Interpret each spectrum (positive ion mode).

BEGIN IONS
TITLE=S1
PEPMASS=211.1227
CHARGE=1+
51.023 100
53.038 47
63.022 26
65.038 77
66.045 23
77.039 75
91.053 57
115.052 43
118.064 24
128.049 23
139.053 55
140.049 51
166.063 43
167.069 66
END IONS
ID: Likely formula C14H14N2 ([M+H]+, ion C14H15N2+). Estimated probability 0.88. RT 1.8 min.
Fragment ions: m/z 166.063 C12H8N+ (loss of C2H7N); m/z 140.049 C10H6N+ (loss of C4H9N); m/z 139.053 C11H7+ (loss of C3H8N2); m/z 128.049 C9H6N+ (loss of C5H9N); m/z 118.064 C8H8N+ (loss of C6H7N); m/z 91.053 C7H7+; m/z 77.039 C6H5+; m/z 65.038 C5H5+; m/z 63.022 C5H3+; m/z 53.038 C4H5+; m/z 51.023 C4H3+
Chance of each structure for C14H14N2 [M+H]+: N,N-diphenylaziridin-1-amine, c1ccc(N(c2ccccc2)N2CC2)cc1 0.07; 2-ethenyl-1,1-diphenylhydrazine, C=CNN(c1ccccc1)c1ccccc1 0.05; other 0.88

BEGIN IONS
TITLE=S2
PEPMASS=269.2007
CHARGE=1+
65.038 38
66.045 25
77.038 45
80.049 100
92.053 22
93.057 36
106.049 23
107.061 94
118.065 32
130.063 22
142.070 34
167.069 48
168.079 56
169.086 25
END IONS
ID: Likely formula C18H24N2 ([M+H]+, ion C18H25N2+). A better scan would help confirm this. Estimated probability 0.93. RT 1.8 min.
Fragment ions: m/z 168.079 C12H10N+; m/z 118.065 C8H8N+; m/z 107.061 C6H7N2+; m/z 80.049 C5H6N+; m/z 77.038 C6H5+; m/z 65.038 C5H5+
Chance of each structure for C18H24N2 [M+H]+: 6PPD, CC(C)CC(C)Nc1ccc(Nc2ccccc2)cc1 0.22; 4-N-hexan-2-yl-1-N-phenylbenzene-1,4-diamine, CCCCC(C)Nc1ccc(Nc2ccccc2)cc1 0.11; other 0.67

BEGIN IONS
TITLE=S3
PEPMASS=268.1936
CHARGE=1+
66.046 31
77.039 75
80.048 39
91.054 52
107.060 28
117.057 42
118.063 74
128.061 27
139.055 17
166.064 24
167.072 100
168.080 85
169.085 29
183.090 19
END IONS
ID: No confident match or formula. RT 1.8 min.

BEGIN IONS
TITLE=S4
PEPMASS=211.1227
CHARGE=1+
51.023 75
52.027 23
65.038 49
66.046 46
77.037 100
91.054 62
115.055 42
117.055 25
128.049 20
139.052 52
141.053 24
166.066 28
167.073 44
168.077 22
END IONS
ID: Likely formula C14H14N2 ([M+H]+, ion C14H15N2+). Estimated probability 0.88. RT 1.8 min.
Fragment ions: m/z 166.066 C12H8N+ (loss of C2H7N); m/z 139.052 C11H7+ (loss of C3H8N2); m/z 128.049 C9H6N+ (loss of C5H9N); m/z 115.055 C9H7+ (loss of C5H8N2); m/z 91.054 C7H7+; m/z 77.037 C6H5+; m/z 65.038 C5H5+; m/z 51.023 C4H3+
Chance of each structure for C14H14N2 [M+H]+: N,N-diphenylaziridin-1-amine, c1ccc(N(c2ccccc2)N2CC2)cc1 0.07; 2-ethenyl-1,1-diphenylhydrazine, C=CNN(c1ccccc1)c1ccccc1 0.05; other 0.88

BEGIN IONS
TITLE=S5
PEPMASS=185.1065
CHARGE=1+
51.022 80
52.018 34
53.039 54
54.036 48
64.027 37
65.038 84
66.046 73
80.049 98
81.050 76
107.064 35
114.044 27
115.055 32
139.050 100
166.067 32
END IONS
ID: Likely formula C12H12N2 ([M+H]+, ion C12H13N2+). Estimated probability 0.94. RT 1.8 min.
Fragment ions: m/z 115.055 C9H7+ (loss of C3H6N2); m/z 80.049 C5H6N+; m/z 65.038 C5H5+; m/z 53.039 C4H5+; m/z 52.018 C3H2N+; m/z 51.022 C4H3+
Chance of each structure for C12H12N2 [M+H]+: N-Phenyl-1,4-benzenediamine, Nc1ccc(Nc2ccccc2)cc1 0.08; 2-N-phenylbenzene-1,2-diamine, Nc1ccccc1Nc1ccccc1 0.08; other 0.84

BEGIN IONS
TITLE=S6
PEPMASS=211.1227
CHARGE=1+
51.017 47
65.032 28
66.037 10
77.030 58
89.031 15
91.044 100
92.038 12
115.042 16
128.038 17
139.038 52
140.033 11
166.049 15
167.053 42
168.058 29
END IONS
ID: Composition C14H15N2+; not identified further. A better scan would help confirm this. Some main peaks are unassigned, so the spectrum may be mixed. RT 1.9 min.

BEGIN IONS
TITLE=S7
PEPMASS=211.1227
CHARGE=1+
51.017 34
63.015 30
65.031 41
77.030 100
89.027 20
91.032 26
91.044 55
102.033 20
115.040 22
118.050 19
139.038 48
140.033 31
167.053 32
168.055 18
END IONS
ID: Best ion formula, uncertain: C14H15N2+. A better scan would help confirm this. Some main peaks are unassigned, so the spectrum may be mixed. RT 1.9 min.

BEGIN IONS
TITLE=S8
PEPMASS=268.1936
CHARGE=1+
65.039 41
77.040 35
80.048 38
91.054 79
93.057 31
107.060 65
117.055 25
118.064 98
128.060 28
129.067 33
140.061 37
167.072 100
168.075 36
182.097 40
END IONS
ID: Low-mass fragments fit 91.054 C7H7+, 65.039 C5H5+. Commonly read as 91.054 (benzyl or tropylium), though other structures fit. RT 1.9 min.

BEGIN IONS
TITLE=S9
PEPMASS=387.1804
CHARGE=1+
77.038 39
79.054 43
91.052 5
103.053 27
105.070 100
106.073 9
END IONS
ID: Candidate ion formulas, none certain: C23H23N4O2+ 0.41. RT 1.9 min.

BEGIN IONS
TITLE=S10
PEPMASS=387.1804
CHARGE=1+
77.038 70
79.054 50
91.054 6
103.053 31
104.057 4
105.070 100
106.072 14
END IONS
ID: Candidate ion formulas, none certain: C23H23N4O2+ 0.31. Low-mass fragments fit 105.070 C8H9+, 91.054 C7H7+, 79.054 C6H7+. RT 1.9 min.

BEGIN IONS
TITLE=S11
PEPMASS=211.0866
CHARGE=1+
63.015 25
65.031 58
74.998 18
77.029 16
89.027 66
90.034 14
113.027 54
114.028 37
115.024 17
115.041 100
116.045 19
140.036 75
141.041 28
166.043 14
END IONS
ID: Likely formula C13H10N2O ([M+H]+, ion C13H11N2O+). A better scan would help confirm this. Estimated probability 0.81. RT 1.9 min.
Fragment ions: m/z 90.034 C6H4N+

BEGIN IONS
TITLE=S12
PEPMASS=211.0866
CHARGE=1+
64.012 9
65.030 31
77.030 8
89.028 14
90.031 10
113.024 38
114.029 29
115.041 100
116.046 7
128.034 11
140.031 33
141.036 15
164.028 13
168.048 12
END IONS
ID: Best ion formula, uncertain: C13H11N2O+. A better scan would help confirm this. Some main peaks are unassigned, so the spectrum may be mixed. RT 1.9 min.

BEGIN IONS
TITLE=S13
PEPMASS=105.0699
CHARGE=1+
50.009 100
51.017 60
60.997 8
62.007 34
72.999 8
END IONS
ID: Composition C8H9+; not identified further. Some main peaks are unassigned, so the spectrum may be mixed. RT 1.9 min.

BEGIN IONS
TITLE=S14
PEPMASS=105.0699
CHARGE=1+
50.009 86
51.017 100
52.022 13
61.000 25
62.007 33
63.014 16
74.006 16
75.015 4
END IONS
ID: Composition C8H9+; not identified further. Some main peaks are unassigned, so the spectrum may be mixed. RT 1.9 min.

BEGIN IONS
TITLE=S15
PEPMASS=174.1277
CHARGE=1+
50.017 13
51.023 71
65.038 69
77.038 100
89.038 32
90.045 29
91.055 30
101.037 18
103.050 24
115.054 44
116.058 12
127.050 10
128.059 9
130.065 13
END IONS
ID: Tentatively 2,2,4-Trimethyl-1,2-dihydroquinoline, CC1=CC(C)(C)Nc2ccccc21 (C12H15N, [M+H]+). Estimated probability 0.55. RT 2.1 min.
Fragment ions: m/z 130.065 C9H8N+ (loss of C3H8); m/z 115.054 C9H7+ (loss of C3H9N); m/z 101.037 C8H5+ (loss of C4H11N); m/z 91.055 C7H7+ (loss of C5H9N); m/z 89.038 C7H5+ (loss of C5H11N); m/z 77.038 C6H5+ (loss of C6H11N); m/z 65.038 C5H5+; m/z 51.023 C4H3+
Chance of each structure for C12H15N [M+H]+: 2,2,4-Trimethyl-1,2-dihydroquinoline, CC1=CC(C)(C)Nc2ccccc21 0.55; other 0.45

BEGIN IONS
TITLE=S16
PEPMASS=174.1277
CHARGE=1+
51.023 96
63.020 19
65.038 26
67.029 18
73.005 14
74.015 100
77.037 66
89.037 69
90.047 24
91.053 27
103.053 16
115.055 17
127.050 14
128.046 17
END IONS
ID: Composition C12H16N+; not identified further. Likely class: Quinolines and derivatives. A better scan would help confirm this. Estimated probability 0.96. RT 2.1 min.
Fragment ions: m/z 115.055 C9H7+ (loss of C3H9N); m/z 103.053 C8H7+ (loss of C4H9N); m/z 91.053 C7H7+ (loss of C5H9N); m/z 65.038 C5H5+; m/z 51.023 C4H3+

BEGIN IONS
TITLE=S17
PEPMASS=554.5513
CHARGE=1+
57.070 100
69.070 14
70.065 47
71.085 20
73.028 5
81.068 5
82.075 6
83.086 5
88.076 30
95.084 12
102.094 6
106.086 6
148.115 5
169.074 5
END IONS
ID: Best ion formula, uncertain: C35H72NO3+. Estimated probability 0.88. RT 2.2 min.
Fragment ions: m/z 95.084 C7H11+; m/z 83.086 C6H11+; m/z 81.068 C6H9+; m/z 73.028 C3H5O2+; m/z 71.085 C5H11+; m/z 69.070 C5H9+; m/z 57.070 C4H9+

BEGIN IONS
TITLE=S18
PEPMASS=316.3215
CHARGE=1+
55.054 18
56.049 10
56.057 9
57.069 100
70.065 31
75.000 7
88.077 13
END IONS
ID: [M+H]+ of C19H41NO2; a weak lead is 2-[2-hydroxyethyl(pentadecyl)amino]ethanol, CCCCCCCCCCCCCCCN(CCO)CCO or something close to it. Likely class: Organonitrogen compounds. Estimated probability 0.55. RT 2.2 min.
Fragment ions: m/z 88.077 C4H10NO+; m/z 70.065 C4H8N+; m/z 57.069 C4H9+; m/z 56.049 C3H6N+; m/z 55.054 C4H7+
Chance of each structure for C19H41NO2 [M+H]+: 2-[2-hydroxyethyl(pentadecyl)amino]ethanol, CCCCCCCCCCCCCCCN(CCO)CCO 0.55; other 0.45

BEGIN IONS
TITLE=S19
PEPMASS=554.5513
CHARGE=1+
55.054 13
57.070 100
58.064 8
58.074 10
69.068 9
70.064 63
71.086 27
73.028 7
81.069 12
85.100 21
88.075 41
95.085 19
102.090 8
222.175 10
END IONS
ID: Best ion formula, uncertain: C35H72NO3+. Estimated probability 0.88. RT 2.2 min.
Fragment ions: m/z 95.085 C7H11+; m/z 85.100 C6H13+; m/z 81.069 C6H9+; m/z 73.028 C3H5O2+; m/z 71.086 C5H11+; m/z 69.068 C5H9+; m/z 57.070 C4H9+; m/z 55.054 C4H7+

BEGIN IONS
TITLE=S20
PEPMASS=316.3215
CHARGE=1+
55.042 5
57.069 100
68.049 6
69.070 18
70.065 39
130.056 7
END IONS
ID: [M+H]+ of C19H41NO2; a weak lead is 2-[2-hydroxyethyl(pentadecyl)amino]ethanol, CCCCCCCCCCCCCCCN(CCO)CCO or something close to it. Likely class: Organonitrogen compounds. Estimated probability 0.54. RT 2.3 min.
Fragment ions: m/z 70.065 C4H8N+; m/z 69.070 C5H9+; m/z 68.049 C4H6N+; m/z 57.069 C4H9+
Chance of each structure for C19H41NO2 [M+H]+: 2-[2-hydroxyethyl(pentadecyl)amino]ethanol, CCCCCCCCCCCCCCCN(CCO)CCO 0.54; other 0.46

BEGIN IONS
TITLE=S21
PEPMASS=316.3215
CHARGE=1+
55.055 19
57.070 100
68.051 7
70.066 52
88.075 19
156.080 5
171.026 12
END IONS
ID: [M+H]+ of C19H41NO2; a weak lead is 2-[2-hydroxyethyl(pentadecyl)amino]ethanol, CCCCCCCCCCCCCCCN(CCO)CCO or something close to it. Likely class: Organonitrogen compounds. Estimated probability 0.55. RT 2.3 min.
Fragment ions: m/z 88.075 C4H10NO+; m/z 70.066 C4H8N+; m/z 68.051 C4H6N+; m/z 57.070 C4H9+; m/z 55.055 C4H7+
Chance of each structure for C19H41NO2 [M+H]+: 2-[2-hydroxyethyl(pentadecyl)amino]ethanol, CCCCCCCCCCCCCCCN(CCO)CCO 0.55; other 0.45

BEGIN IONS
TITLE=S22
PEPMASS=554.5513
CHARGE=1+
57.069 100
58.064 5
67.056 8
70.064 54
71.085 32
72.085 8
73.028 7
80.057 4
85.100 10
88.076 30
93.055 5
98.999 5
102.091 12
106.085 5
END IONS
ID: Best ion formula, uncertain: C35H72NO3+. Estimated probability 0.88. RT 2.3 min.
Fragment ions: m/z 93.055 C3H9O3+; m/z 85.100 C6H13+; m/z 73.028 C3H5O2+; m/z 71.085 C5H11+; m/z 57.069 C4H9+

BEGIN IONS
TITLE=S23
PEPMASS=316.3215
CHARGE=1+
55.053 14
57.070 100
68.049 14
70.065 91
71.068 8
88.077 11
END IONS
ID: [M+H]+ of C19H41NO2; a weak lead is 2-[2-hydroxyethyl(pentadecyl)amino]ethanol, CCCCCCCCCCCCCCCN(CCO)CCO or something close to it. Likely class: Organonitrogen compounds. Estimated probability 0.56. RT 2.3 min.
Fragment ions: m/z 70.065 C4H8N+; m/z 68.049 C4H6N+; m/z 57.070 C4H9+; m/z 55.053 C4H7+
Chance of each structure for C19H41NO2 [M+H]+: 2-[2-hydroxyethyl(pentadecyl)amino]ethanol, CCCCCCCCCCCCCCCN(CCO)CCO 0.56; other 0.44

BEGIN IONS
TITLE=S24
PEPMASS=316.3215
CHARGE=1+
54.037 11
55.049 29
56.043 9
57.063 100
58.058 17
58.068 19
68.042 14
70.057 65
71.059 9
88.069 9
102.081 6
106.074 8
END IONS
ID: Best ion formula, uncertain: C19H42NO2+. A better scan would help confirm this. Some main peaks are unassigned, so the spectrum may be mixed. RT 2.3 min.

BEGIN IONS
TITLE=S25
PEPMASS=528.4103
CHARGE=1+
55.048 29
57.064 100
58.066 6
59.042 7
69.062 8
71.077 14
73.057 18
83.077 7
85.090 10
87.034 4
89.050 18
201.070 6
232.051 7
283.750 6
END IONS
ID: Best ion formula, uncertain: C26H58NO9+. A better scan would help confirm this. Some main peaks are unassigned, so the spectrum may be mixed. RT 2.3 min.

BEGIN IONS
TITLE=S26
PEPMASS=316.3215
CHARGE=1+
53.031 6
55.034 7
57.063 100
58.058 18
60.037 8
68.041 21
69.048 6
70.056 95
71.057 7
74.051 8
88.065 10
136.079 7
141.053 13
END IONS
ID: Composition C19H42NO2+; not identified further. A better scan would help confirm this. Some main peaks are unassigned, so the spectrum may be mixed. RT 2.3 min.

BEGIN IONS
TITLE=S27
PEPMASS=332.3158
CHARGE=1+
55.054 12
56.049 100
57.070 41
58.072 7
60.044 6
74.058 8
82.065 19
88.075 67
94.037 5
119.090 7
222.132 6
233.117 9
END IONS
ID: Best ion formula, uncertain: C19H42NO3+. This ion alone may not settle the call. Estimated probability 0.67. RT 2.3 min.
Fragment ions: m/z 88.075 C4H10NO+; m/z 82.065 C5H8N+; m/z 60.044 C2H6NO+; m/z 57.070 C4H9+; m/z 56.049 C3H6N+; m/z 55.054 C4H7+

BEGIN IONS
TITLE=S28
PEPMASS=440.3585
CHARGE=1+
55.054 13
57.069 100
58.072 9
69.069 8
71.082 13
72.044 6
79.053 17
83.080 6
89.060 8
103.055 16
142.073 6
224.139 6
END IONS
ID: Best ion formula, uncertain: C22H50NO7+. Estimated probability 0.50. RT 2.3 min.
Fragment ions: m/z 103.055 C8H7+; m/z 89.060 C4H9O2+; m/z 79.053 C6H7+; m/z 69.069 C5H9+; m/z 57.069 C4H9+; m/z 55.054 C4H7+
Chance of each structure for C22H46O7 [M+NH4]+: CCCCCCOCCOCCOCCOCCOCCOCCOCCCC 0.12; CCCCCCCCCCOCCOCCOCCOCCOCCOCCO 0.04; other 0.84

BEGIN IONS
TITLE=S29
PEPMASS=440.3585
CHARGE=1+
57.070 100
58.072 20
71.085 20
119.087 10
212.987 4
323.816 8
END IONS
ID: Likely formula C22H46O7 ([M+NH4]+, ion C22H50NO7+). Likely class: Organooxygen compounds. Estimated probability 0.81. RT 2.3 min.
Fragment ions: m/z 119.087 C9H11+; m/z 71.085 C5H11+; m/z 57.070 C4H9+
Chance of each structure for C22H46O7 [M+NH4]+: CCCCCCCCCCOCCOCCOCCOCCOCCOCCO 0.50; other 0.50

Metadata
Species: Antarctic bacteria
Instrument: Agilent QTOF
Preparation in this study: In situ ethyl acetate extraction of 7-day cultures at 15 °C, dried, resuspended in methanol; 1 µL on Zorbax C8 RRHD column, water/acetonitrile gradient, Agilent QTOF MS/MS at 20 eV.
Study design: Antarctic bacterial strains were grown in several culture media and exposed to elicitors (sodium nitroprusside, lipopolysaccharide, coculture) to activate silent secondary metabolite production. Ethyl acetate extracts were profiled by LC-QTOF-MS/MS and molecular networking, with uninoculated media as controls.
Run details: medium: ISP2
Title: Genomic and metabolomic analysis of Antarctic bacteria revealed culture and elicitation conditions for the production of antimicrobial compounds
